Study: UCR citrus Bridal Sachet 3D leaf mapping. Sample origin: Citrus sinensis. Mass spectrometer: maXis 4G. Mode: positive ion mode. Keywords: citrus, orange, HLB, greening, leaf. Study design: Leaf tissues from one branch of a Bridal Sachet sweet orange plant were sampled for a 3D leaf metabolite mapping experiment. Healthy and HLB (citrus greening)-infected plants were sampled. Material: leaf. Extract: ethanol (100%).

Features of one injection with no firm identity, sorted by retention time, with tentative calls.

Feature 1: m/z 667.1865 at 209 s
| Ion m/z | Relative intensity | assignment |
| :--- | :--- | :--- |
| 667.177 | 10 | C30H35O17+ precursor |
| 665.351 | 5 |  |
| 665.280 | 4 |  |
| 664.394 | 6 |  |
| 646.157 | 6 |  |
| 622.365 | 5 |  |
| 593.242 | 5 |  |
| 586.209 | 4 |  |
| 557.791 | 5 |  |
| 489.668 | 5 |  |
| 437.341 | 4 |  |
| 421.129 | 6 |  |
| 417.204 | 5 |  |
| 398.309 | 5 |  |
| 363.092 | 8 |  |
| 362.090 | 11 |  |
| 361.090 | 100 | C18H17O8+ |
| 354.159 | 5 |  |
| 348.236 | 6 |  |
| 338.102 | 5 |  |
| 328.051 | 4 |  |
| 325.131 | 6 |  |
| 315.117 | 5 | C25H15+ |
| 301.179 | 4 | C19H25O3+ |
| 299.108 | 5 | C21H15O2+ |
| 273.063 | 5 |  |
| 267.213 | 4 |  |
| 233.055 | 6 |  |
| 229.045 | 5 |  |
| 210.055 | 6 |  |
| 202.055 | 5 |  |
| 121.101 | 7 | C9H13+ |
| 103.040 | 8 | C4H7O3+ |
| 97.026 | 7 |  |
| 89.065 | 6 |  |
| 85.030 | 5 |  |
Assignment: Ion formula probably C30H35O17+. (p = 0.84)

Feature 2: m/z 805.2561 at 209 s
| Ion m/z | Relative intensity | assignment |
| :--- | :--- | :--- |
| 803.312 | 3 |  |
| 803.233 | 3 |  |
| 787.301 | 3 |  |
| 726.977 | 4 |  |
| 657.191 | 3 |  |
| 625.190 | 5 | C32H33O13+ (loss of C6H12O6) |
| 589.175 | 4 |  |
| 564.161 | 4 |  |
| 563.162 | 3 |  |
| 539.157 | 8 |  |
| 522.146 | 4 |  |
| 521.143 | 13 | C28H25O10+ |
| 509.150 | 3 |  |
| 500.153 | 5 |  |
| 498.149 | 28 |  |
| 498.066 | 3 |  |
| 497.143 | 100 |  |
| 495.122 | 12 |  |
| 479.141 | 3 |  |
| 451.116 | 3 |  |
| 311.088 | 4 |  |
| 301.067 | 4 | C16H13O6+ |
| 299.052 | 5 | C16H11O6+ |
| 281.163 | 3 |  |
| 281.061 | 4 |  |
| 196.066 | 4 |  |
| 195.065 | 36 | C10H11O4+ |
| 195.029 | 10 | C9H7O5+ |
| 191.114 | 4 |  |
| 179.033 | 21 | C9H7O4+ |
| 177.053 | 4 |  |
| 165.091 | 3 |  |
| 153.055 | 22 | C8H9O3+ |
| 153.018 | 29 | C7H5O4+ |
| 149.057 | 15 |  |
| 135.082 | 4 |  |
Assignment: Ion formula probably C38H45O19+. (p = 0.51)

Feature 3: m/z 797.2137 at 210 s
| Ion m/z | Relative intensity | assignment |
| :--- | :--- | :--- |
| 794.519 | 15 |  |
| 759.773 | 8 |  |
| 754.420 | 8 |  |
| 552.756 | 8 |  |
| 521.202 | 9 |  |
| 517.214 | 9 |  |
| 492.351 | 8 |  |
| 472.328 | 8 |  |
| 403.080 | 8 | C23H15O7+ |
| 348.081 | 21 |  |
| 347.072 | 100 |  |
| 333.052 | 9 |  |
| 332.051 | 12 |  |
| 327.137 | 10 | C23H19O2+ |
| 325.096 | 7 |  |
| 290.167 | 8 |  |
| 289.092 | 22 | C12H17O8+ |
| 261.034 | 8 |  |
| 251.055 | 7 | C12H11O6+ |
| 235.056 | 7 |  |
| 228.030 | 10 |  |
| 227.135 | 8 |  |
| 208.108 | 8 |  |
| 191.108 | 8 | C12H15O2+ |
| 191.074 | 7 |  |
| 177.109 | 8 |  |
| 175.032 | 8 |  |
| 173.092 | 12 |  |
| 163.071 | 14 |  |
| 145.051 | 11 |  |
| 127.038 | 25 | C6H7O3+ |
| 121.060 | 8 |  |
| 109.031 | 7 |  |
| 103.038 | 9 | C4H7O3+ |
| 97.026 | 9 |  |
| 89.058 | 11 |  |
Assignment: Ion formula probably C35H41O21+. (p = 0.70)

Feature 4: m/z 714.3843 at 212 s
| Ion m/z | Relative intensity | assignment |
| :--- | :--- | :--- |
| 714.381 | 100 | C35H52N7O9+ precursor |
| 711.399 | 16 |  |
| 697.381 | 15 |  |
| 696.354 | 18 |  |
| 693.769 | 12 |  |
| 615.316 | 16 | C30H43N6O8+ (loss of C5H9NO) |
| 597.289 | 11 | C31H41N4O8+ (loss of C4H11N3O) |
| 522.215 | 10 |  |
| 517.071 | 15 |  |
| 500.253 | 13 |  |
| 407.168 | 10 |  |
| 405.120 | 15 |  |
| 401.214 | 11 |  |
| 393.255 | 11 |  |
| 389.140 | 10 |  |
| 360.205 | 17 |  |
| 359.164 | 10 |  |
| 322.136 | 10 |  |
| 294.186 | 18 |  |
| 280.163 | 16 | C14H22N3O3+ |
| 278.118 | 13 |  |
| 248.144 | 10 |  |
| 239.101 | 13 |  |
| 237.158 | 11 | C13H21N2O2+ |
| 220.977 | 10 |  |
| 209.133 | 14 |  |
| 207.057 | 12 | C13H7N2O+ |
| 197.128 | 30 | C10H17N2O2+ |
| 197.106 | 19 | C13H13N2+ |
| 184.147 | 10 |  |
| 172.076 | 11 | C11H10NO+ |
| 170.130 | 12 |  |
| 169.133 | 67 | C9H17N2O+ |
| 148.076 | 10 | C9H10NO+ |
| 136.071 | 16 | C3H10N3O3+ |
| 126.094 | 10 |  |
Assignment: Ion C35H52N7O9+, likely [M+H]+ of C35H51N7O9; structure open. This scan alone may not settle the call. (p = 0.92).
Chance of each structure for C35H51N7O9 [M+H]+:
- CC(C)C1NC(=O)C2CCCN2C(=O)C(C(C)C)NC(=O)C2CCCN2C(=O)C(C(C)O)NC(=O)CNC(=O)C(Cc2ccc(O)cc2)NC1=O (in silico) 19%
- something else 81%

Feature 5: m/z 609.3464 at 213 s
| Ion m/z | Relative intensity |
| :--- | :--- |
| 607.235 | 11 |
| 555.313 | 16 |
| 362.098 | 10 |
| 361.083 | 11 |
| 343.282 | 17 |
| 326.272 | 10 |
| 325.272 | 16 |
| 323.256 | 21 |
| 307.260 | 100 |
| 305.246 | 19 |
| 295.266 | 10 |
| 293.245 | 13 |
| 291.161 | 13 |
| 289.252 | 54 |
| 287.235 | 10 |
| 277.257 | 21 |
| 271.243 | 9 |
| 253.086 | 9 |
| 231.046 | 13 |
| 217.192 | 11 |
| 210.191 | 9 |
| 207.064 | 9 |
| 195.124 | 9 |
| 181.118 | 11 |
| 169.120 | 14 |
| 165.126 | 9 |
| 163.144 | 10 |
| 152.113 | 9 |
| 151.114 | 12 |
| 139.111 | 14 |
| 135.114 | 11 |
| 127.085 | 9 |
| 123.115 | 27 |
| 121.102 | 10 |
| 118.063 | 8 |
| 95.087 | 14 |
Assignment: Losses from the precursor: 3 H2O to 555.313. Small ions: 121.102 C9H13+, 95.087 C7H11+.

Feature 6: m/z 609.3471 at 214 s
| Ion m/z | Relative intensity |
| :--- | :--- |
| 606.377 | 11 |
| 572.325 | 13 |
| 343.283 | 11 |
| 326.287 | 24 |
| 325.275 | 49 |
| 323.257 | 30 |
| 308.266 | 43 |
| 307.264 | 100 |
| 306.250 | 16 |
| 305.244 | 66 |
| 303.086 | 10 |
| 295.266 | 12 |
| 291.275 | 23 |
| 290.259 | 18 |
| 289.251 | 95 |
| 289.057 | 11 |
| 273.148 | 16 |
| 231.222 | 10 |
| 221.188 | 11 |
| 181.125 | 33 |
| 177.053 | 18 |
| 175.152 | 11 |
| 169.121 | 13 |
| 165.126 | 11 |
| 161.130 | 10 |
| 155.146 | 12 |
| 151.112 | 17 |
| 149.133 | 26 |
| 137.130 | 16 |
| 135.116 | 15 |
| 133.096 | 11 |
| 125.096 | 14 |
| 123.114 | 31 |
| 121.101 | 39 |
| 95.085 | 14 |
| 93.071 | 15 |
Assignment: Small ions: 149.133 C11H17+, 135.116 C10H15+, 121.101 C9H13+, 93.071 C7H9+.

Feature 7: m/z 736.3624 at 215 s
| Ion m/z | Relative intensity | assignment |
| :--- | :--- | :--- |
| 736.366 | 100 | C35H51N7NaO9+ precursor |
| 734.367 | 3 |  |
| 733.854 | 4 |  |
| 733.357 | 3 |  |
| 708.360 | 6 |  |
| 693.344 | 6 |  |
| 692.337 | 17 |  |
| 688.243 | 3 |  |
| 666.349 | 3 |  |
| 665.352 | 3 | C34H50N4NaO8+ (loss of CHN3O) |
| 664.399 | 3 |  |
| 664.339 | 13 |  |
| 571.269 | 2 |  |
| 567.286 | 2 |  |
| 545.273 | 2 |  |
| 512.234 | 3 |  |
| 501.278 | 3 |  |
| 489.658 | 2 |  |
| 478.208 | 2 |  |
| 468.233 | 3 |  |
| 429.179 | 2 |  |
| 413.118 | 3 |  |
| 393.165 | 2 |  |
| 387.230 | 3 |  |
| 376.673 | 2 |  |
| 337.323 | 2 | C21H41N2O+ |
| 311.161 | 2 |  |
| 305.183 | 3 |  |
| 301.114 | 2 |  |
| 249.106 | 2 |  |
| 217.091 | 3 |  |
| 215.092 | 2 |  |
| 185.073 | 2 |  |
| 183.067 | 2 |  |
| 159.070 | 2 |  |
| 107.091 | 2 |  |
Assignment: Ion C35H51N7NaO9+, likely [M+Na]+ of C35H51N7O9; structure open. Another ion of the same compound would help confirm this. (p = 0.92)

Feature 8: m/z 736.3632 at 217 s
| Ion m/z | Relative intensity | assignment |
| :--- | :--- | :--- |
| 736.365 | 100 | C35H51N7NaO9+ precursor |
| 708.358 | 7 |  |
| 693.343 | 16 |  |
| 692.342 | 18 |  |
| 679.569 | 7 |  |
| 664.334 | 7 |  |
| 557.123 | 7 |  |
| 550.282 | 7 |  |
| 543.296 | 6 |  |
| 536.241 | 7 |  |
| 524.236 | 6 |  |
| 480.209 | 6 |  |
| 477.237 | 6 |  |
| 459.153 | 6 |  |
| 439.691 | 6 |  |
| 433.119 | 6 |  |
| 371.285 | 6 |  |
| 325.130 | 7 |  |
| 319.123 | 9 |  |
| 315.127 | 8 |  |
| 311.122 | 6 |  |
| 285.215 | 6 |  |
| 272.133 | 6 |  |
| 239.133 | 6 | C7H19N4O5+ |
| 235.095 | 7 |  |
| 212.080 | 6 |  |
| 207.066 | 8 |  |
| 189.058 | 10 |  |
| 187.118 | 6 |  |
| 176.113 | 8 | C5H14N5O2+ |
| 165.130 | 7 |  |
| 152.072 | 6 |  |
| 132.055 | 7 | C7H6N3+ |
| 131.052 | 6 |  |
| 117.058 | 6 |  |
| 100.049 | 6 |  |
Assignment: Ion C35H51N7NaO9+, likely [M+Na]+ of C35H51N7O9; structure open. Another ion of the same compound would help confirm this. (p = 0.82)

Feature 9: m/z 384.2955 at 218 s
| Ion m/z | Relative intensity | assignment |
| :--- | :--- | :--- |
| 381.340 | 6 |  |
| 368.266 | 7 | C17H38NO7+ (loss of CH4) |
| 367.268 | 100 | C18H39O7+ (loss of NH3) |
| 344.116 | 5 |  |
| 308.158 | 5 |  |
| 295.111 | 5 |  |
| 275.091 | 4 |  |
| 252.183 | 4 |  |
| 251.181 | 8 |  |
| 247.190 | 6 |  |
| 247.080 | 4 |  |
| 245.000 | 4 |  |
| 241.175 | 4 |  |
| 233.168 | 12 |  |
| 217.091 | 7 |  |
| 198.073 | 7 |  |
| 193.143 | 5 | C9H21O4+ (loss of C9H21NO3) |
| 183.094 | 7 |  |
| 182.096 | 6 |  |
| 179.966 | 7 |  |
| 175.132 | 46 | C9H19O3+ |
| 175.110 | 4 | C12H15O+ |
| 175.036 | 6 |  |
| 173.098 | 4 |  |
| 149.042 | 6 |  |
| 135.103 | 7 |  |
| 127.108 | 4 |  |
| 119.087 | 5 |  |
| 118.099 | 10 |  |
| 117.090 | 62 | C6H13O2+ |
| 105.071 | 5 | C8H9+ |
| 105.033 | 36 | C7H5O+ |
| 101.095 | 6 | C6H13O+ |
| 99.088 | 7 |  |
| 98.976 | 7 |  |
| 93.075 | 5 |  |
Assignment: Ion formula probably C18H42NO7+. (p = 0.58).
Chance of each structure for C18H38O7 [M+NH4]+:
- OCCCOCCCOCCCOCCCOCCCOCCCO 38%
- something else 62%

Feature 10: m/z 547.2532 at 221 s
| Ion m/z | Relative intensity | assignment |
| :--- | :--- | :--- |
| 545.185 | 22 |  |
| 488.244 | 20 |  |
| 487.240 | 43 |  |
| 470.221 | 57 |  |
| 469.221 | 100 | C27H33O7+ (loss of C2H6O3) |
| 451.214 | 72 | C27H31O6+ (loss of C2H8O4) |
| 441.231 | 30 |  |
| 433.204 | 57 | C20H33O10+ (loss of C9H6) |
| 424.216 | 26 |  |
| 423.220 | 64 |  |
| 407.220 | 24 | C26H31O4+ (loss of C3H8O6) |
| 405.205 | 68 | C26H29O4+ (loss of C3H10O6) |
| 386.134 | 19 |  |
| 382.207 | 23 |  |
| 377.207 | 30 | C25H29O3+ (loss of C4H10O7) |
| 357.158 | 23 |  |
| 355.186 | 34 | C22H27O4+ (loss of C7H12O6) |
| 337.181 | 39 | C22H25O3+ |
| 311.156 | 22 |  |
| 293.188 | 18 | C21H25O+ |
| 291.176 | 25 |  |
| 287.177 | 20 | C22H23+ |
| 281.158 | 48 | C12H25O7+ |
| 279.127 | 18 |  |
| 259.136 | 22 |  |
| 225.131 | 20 | C9H21O6+ |
| 223.146 | 18 | C17H19+ |
| 199.112 | 34 | C14H15O+ |
| 183.120 | 19 |  |
| 151.116 | 19 |  |
| 149.095 | 51 | C10H13O+ |
| 147.117 | 23 | C11H15+ |
| 121.099 | 28 |  |
| 121.059 | 20 |  |
| 111.046 | 25 |  |
| 93.070 | 27 | C7H9+ |
Assignment: Ion formula probably C29H39O10+. (p = 0.86)

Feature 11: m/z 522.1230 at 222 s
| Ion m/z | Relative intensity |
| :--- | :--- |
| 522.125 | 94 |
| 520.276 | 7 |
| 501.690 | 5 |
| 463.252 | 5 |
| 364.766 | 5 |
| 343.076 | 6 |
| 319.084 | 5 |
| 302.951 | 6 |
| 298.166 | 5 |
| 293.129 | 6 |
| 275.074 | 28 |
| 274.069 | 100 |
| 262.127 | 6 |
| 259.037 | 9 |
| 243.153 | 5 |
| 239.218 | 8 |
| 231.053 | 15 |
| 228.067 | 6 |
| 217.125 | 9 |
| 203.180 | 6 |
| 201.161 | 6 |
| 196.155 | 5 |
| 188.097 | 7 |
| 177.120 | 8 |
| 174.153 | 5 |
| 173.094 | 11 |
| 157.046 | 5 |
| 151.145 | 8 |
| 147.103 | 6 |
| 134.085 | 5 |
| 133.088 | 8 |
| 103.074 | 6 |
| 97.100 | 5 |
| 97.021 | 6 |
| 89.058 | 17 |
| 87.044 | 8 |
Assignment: Small ions: 89.058 C4H9O2+, 87.044 C4H7O2+. Often a marker: 89.058 (polyethylene glycol unit); isomers are possible.

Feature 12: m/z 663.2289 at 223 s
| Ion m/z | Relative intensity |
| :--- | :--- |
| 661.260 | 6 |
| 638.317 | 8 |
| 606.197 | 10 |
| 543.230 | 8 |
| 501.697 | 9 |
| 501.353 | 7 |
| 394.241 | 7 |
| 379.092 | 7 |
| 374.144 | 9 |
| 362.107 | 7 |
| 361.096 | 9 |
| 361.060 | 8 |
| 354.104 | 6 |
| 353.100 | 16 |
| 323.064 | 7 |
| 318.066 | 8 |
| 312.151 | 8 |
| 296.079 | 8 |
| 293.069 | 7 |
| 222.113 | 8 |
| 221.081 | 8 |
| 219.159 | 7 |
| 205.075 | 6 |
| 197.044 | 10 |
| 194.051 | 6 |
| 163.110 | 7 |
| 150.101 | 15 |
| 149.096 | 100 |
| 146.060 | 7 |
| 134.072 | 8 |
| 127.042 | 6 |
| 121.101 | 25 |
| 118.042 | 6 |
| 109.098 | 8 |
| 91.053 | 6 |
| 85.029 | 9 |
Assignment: Small ions: 121.101 C9H13+, 85.029 C4H5O2+.

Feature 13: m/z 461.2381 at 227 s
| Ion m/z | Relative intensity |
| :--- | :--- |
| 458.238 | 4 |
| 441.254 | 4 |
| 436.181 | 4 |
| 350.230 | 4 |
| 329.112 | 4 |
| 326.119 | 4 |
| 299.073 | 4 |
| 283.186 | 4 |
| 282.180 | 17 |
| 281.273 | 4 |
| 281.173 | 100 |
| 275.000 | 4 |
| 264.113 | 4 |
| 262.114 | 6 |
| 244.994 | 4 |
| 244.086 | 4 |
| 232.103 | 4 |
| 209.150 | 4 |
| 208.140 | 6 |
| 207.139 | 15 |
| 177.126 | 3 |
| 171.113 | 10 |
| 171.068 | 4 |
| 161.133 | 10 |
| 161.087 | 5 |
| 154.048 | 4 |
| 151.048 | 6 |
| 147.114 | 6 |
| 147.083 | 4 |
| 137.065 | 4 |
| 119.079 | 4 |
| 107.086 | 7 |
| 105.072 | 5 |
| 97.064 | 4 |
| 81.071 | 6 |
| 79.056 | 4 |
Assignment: Losses from the precursor: C6H12O6 to 281.173. Small ions: 107.086 C8H11+.

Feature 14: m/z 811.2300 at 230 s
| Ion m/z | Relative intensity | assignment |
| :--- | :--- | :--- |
| 811.224 | 12 | C36H43O21+ precursor |
| 809.315 | 4 |  |
| 696.694 | 3 |  |
| 644.687 | 3 |  |
| 507.118 | 3 |  |
| 487.215 | 3 |  |
| 479.307 | 3 |  |
| 465.172 | 4 | C23H29O10+ |
| 432.202 | 3 |  |
| 429.086 | 4 |  |
| 401.848 | 3 |  |
| 384.213 | 3 |  |
| 377.224 | 3 |  |
| 367.122 | 4 |  |
| 362.094 | 31 |  |
| 361.089 | 100 | C18H17O8+ |
| 350.138 | 3 |  |
| 346.086 | 4 |  |
| 346.067 | 4 |  |
| 328.058 | 6 |  |
| 327.044 | 3 |  |
| 300.062 | 6 |  |
| 286.127 | 5 |  |
| 271.075 | 6 | C19H11O2+ |
| 269.139 | 3 |  |
| 265.158 | 3 |  |
| 237.124 | 3 |  |
| 223.172 | 3 |  |
| 205.076 | 4 |  |
| 181.044 | 3 |  |
| 168.067 | 4 |  |
| 165.162 | 3 |  |
| 161.056 | 3 |  |
| 145.048 | 3 |  |
| 127.036 | 7 |  |
| 97.029 | 5 | C5H5O2+ |
Assignment: Ion formula probably C36H43O21+. This scan alone may not settle the call. (p = 0.79)

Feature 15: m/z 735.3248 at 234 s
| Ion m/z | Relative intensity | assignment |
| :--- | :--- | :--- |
| 735.323 | 100 | C37H44N8NaO7+ precursor |
| 733.314 | 2 |  |
| 732.802 | 1 |  |
| 732.414 | 2 |  |
| 732.343 | 2 |  |
| 731.419 | 4 |  |
| 716.349 | 2 |  |
| 715.350 | 6 |  |
| 714.352 | 6 |  |
| 708.327 | 5 |  |
| 707.332 | 6 | C36H44N8NaO6+ (loss of CO) |
| 687.355 | 2 |  |
| 686.349 | 4 |  |
| 650.314 | 2 |  |
| 636.286 | 2 |  |
| 636.272 | 2 |  |
| 593.287 | 4 |  |
| 579.262 | 1 |  |
| 560.265 | 4 |  |
| 522.240 | 2 |  |
| 503.236 | 1 |  |
| 496.200 | 1 |  |
| 479.202 | 1 |  |
| 384.178 | 1 |  |
| 383.675 | 8 |  |
| 382.170 | 2 |  |
| 376.150 | 14 |  |
| 375.175 | 3 |  |
| 371.192 | 2 |  |
| 368.668 | 1 |  |
| 350.151 | 1 |  |
| 327.130 | 2 |  |
| 256.144 | 2 | C15H18N3O+ |
| 209.082 | 2 |  |
| 177.102 | 1 | C10H13N2O+ |
| 165.089 | 2 |  |
Assignment: Tentatively Citrusin II, CC1NC(=O)C2CCCN2C(=O)CNC(=O)CNC(=O)C(Cc2c[nH]c3ccccc23)NC(=O)C(Cc2ccccc2)NC(=O)C2CCCN2C1=O or a related isomer (C37H44N8O7, [M+Na]+). This scan alone may not settle the call. (p = 0.51)

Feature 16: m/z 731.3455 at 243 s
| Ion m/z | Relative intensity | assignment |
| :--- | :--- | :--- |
| 731.346 | 100 | C37H47N8O8+ precursor |
| 729.441 | 12 |  |
| 729.330 | 61 |  |
| 728.394 | 14 |  |
| 700.670 | 9 |  |
| 639.776 | 10 |  |
| 634.850 | 12 |  |
| 625.175 | 11 |  |
| 620.721 | 9 |  |
| 567.280 | 13 |  |
| 561.191 | 10 | C29H29N4O8+ (loss of C8H18N4) |
| 560.207 | 9 |  |
| 547.181 | 9 | C28H27N4O8+ (loss of C9H20N4) |
| 526.719 | 9 |  |
| 515.154 | 10 | C27H23N4O7+ |
| 488.274 | 11 |  |
| 483.344 | 10 |  |
| 463.288 | 9 |  |
| 451.201 | 9 |  |
| 438.194 | 10 |  |
| 409.298 | 11 |  |
| 367.265 | 9 |  |
| 350.237 | 15 | C14H32N5O5+ |
| 347.090 | 9 |  |
| 345.164 | 9 |  |
| 341.105 | 12 |  |
| 295.146 | 11 |  |
| 291.163 | 10 | C11H23N4O5+ |
| 271.053 | 15 |  |
| 246.074 | 9 |  |
| 235.111 | 10 | C17H15O+ |
| 215.101 | 11 |  |
| 171.054 | 9 | C10H7N2O+ |
| 155.103 | 9 |  |
| 130.074 | 9 |  |
| 127.044 | 11 |  |
Assignment: Ion formula probably C37H47N8O8+. Another ion of the same compound would help confirm this. (p = 0.50)
